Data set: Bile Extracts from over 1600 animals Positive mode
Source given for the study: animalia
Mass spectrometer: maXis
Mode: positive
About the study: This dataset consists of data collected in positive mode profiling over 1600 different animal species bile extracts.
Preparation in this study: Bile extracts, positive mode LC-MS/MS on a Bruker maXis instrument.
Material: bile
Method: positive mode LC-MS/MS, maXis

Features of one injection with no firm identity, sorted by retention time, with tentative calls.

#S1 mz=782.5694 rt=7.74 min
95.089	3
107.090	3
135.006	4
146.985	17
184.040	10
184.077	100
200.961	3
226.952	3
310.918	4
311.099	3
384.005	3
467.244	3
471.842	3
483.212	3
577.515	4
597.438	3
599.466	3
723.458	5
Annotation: Probably PC 36:4, C44H80NO8P, as [M+H]+.

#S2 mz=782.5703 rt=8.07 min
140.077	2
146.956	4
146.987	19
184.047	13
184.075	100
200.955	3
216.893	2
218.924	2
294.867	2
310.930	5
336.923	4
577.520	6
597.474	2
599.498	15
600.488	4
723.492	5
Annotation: Probably PC 36:4, C44H80NO8P, as [M+H]+.

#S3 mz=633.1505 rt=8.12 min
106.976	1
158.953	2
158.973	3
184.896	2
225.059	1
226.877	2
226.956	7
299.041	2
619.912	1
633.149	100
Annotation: Likely siloxane background ion. This scan alone may not settle the call.

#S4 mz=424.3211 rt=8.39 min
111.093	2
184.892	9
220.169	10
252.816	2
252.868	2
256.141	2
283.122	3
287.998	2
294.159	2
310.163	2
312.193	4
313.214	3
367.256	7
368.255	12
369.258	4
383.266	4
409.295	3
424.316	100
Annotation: Tentative composition C28H42NO2+. This scan alone may not settle the call.

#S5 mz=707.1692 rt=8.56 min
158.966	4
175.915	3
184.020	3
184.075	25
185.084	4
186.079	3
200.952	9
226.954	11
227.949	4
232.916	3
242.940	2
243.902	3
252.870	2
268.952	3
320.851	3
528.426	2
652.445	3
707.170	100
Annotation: Likely siloxane background ion. This scan alone may not settle the call.

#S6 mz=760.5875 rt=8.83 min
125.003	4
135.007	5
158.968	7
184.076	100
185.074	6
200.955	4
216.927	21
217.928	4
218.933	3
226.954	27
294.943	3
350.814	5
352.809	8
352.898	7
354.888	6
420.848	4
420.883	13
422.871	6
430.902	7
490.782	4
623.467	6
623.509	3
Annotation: Probably PC 34:1, C42H82NO8P, as [M+H]+.

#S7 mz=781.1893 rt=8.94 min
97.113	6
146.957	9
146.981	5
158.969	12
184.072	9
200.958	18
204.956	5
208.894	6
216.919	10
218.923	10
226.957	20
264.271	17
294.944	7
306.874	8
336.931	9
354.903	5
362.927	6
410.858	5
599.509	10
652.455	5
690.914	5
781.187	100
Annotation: Likely siloxane background ion. This scan alone may not settle the call.

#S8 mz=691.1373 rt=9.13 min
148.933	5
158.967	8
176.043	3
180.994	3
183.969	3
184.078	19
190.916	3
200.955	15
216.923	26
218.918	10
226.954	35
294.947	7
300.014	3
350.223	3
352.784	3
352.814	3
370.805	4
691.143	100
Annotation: Likely inorganic or metal-containing ion. This scan alone may not settle the call.

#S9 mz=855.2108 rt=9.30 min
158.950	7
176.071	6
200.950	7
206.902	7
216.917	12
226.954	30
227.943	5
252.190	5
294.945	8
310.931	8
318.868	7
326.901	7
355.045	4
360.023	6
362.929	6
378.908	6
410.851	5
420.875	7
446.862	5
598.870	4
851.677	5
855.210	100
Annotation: Tentative composition C42H40NaO18+. This scan alone may not settle the call.

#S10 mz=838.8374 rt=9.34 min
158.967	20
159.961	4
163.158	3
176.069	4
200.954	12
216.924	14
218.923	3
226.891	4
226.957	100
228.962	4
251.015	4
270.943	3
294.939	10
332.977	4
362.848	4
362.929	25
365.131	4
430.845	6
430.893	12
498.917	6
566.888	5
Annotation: Likely salt cluster ion: C12H12O24Na13+. This scan alone may not settle the call.

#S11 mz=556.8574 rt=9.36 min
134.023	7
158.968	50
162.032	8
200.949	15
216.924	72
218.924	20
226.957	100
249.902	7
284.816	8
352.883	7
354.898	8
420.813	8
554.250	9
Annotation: Likely inorganic or metal-containing ion.

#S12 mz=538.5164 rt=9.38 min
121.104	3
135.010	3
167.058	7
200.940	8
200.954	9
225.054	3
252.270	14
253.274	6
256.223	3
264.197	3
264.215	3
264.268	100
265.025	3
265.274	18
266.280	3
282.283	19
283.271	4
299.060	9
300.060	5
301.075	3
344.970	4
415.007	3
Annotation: Main product ions: 264.268 C18H34N+, 252.270 C17H34N+. Probably Cer 34:1;O2, C34H67NO3, as [M+H]+.

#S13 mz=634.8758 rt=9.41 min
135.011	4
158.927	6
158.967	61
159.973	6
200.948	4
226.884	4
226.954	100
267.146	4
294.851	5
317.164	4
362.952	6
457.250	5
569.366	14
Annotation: Likely inorganic or metal-containing ion. This scan alone may not settle the call.

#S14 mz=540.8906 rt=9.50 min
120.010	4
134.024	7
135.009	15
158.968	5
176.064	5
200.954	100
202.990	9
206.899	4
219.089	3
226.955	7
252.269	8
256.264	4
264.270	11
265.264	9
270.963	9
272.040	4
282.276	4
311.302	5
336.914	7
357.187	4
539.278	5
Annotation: Likely inorganic or metal-containing ion. This scan alone may not settle the call.

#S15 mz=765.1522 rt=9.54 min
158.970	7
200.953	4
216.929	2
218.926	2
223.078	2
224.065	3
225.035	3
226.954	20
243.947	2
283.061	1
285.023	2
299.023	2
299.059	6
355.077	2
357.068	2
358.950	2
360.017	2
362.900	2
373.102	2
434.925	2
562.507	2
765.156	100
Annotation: Likely siloxane background ion. This scan alone may not settle the call.

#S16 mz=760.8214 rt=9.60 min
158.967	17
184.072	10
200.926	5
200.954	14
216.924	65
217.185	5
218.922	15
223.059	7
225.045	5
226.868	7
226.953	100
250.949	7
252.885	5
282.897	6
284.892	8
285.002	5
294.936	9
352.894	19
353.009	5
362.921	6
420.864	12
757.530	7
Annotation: Likely salt cluster ion: C10H10O20ClNa12+.

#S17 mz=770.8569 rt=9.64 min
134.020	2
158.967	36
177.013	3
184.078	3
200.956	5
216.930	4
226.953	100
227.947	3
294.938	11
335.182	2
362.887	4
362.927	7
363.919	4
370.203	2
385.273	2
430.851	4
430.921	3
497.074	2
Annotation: Likely salt cluster ion: C11H7O18F6Na10+.

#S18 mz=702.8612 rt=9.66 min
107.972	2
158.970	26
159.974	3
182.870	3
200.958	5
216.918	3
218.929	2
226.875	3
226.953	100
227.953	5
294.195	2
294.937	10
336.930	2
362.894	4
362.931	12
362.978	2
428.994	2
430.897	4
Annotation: Likely salt cluster ion: C7H14O21P2Na9+. This scan alone may not settle the call.

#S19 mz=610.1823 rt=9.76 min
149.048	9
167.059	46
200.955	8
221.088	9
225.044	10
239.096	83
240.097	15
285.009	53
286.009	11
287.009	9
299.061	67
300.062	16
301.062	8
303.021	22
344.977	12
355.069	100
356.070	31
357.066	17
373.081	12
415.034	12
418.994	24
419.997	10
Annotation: Likely siloxane background ion.

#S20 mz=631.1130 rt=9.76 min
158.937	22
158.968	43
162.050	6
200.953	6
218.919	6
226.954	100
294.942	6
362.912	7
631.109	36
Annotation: Likely inorganic or metal-containing ion.

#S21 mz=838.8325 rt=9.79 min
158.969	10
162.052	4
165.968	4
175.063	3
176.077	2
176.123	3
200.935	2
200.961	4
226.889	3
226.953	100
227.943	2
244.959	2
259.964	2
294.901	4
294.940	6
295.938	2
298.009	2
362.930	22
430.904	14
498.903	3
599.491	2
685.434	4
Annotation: Likely salt cluster ion: C12H8O20F6Na11+.

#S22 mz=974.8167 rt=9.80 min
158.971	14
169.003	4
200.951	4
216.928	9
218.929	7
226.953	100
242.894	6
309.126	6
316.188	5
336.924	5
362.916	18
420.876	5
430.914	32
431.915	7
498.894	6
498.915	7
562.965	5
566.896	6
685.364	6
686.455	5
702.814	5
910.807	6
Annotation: Fragments: 910.807 C62H104NO3+, 309.126 C23H17O+. Tentative composition C63H108NO6+. Some main peaks are unassigned, so the spectrum may be mixed.
